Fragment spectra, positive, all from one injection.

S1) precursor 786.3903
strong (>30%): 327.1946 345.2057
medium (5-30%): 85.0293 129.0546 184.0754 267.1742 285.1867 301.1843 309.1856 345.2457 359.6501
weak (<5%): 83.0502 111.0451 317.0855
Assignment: Main product ions: 345.2057 C21H29O4+, 327.1946 C21H27O3+, 309.1856 C21H25O2+, 285.1867 C19H25O2+, 129.0546 C6H9O3+, 85.0293 C4H5O2+. Tentative composition C38H60NO16+. Estimated probability 0.51. Retention time: 5.4 min.

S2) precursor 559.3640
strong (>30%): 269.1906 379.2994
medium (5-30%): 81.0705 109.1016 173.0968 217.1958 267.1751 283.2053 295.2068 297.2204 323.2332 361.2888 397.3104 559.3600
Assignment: Assigned ions: 379.2994 C27H39O+, 269.1906 C19H25O+. Tentative composition C33H51O7+. Estimated probability 0.87. Retention time: 5.4 min.

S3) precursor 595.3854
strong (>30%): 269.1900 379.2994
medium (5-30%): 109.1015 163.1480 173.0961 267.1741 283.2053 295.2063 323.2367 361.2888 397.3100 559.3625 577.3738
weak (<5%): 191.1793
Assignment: Peaks explained: 559.3625 C33H51O7+, 269.1900 C19H25O+, 173.0961 C12H13O+. Ion C33H55O9+, likely [M+H]+ of C33H54O9; structure open. Much of the strong signal is not assigned to this ion. Retention time: 5.4 min.

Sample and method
Organism: Beaucarnea recurvata
MS platform: Orbitrap Fusion
Sample: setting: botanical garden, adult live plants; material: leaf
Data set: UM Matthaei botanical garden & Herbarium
Keywords: Plant peptides
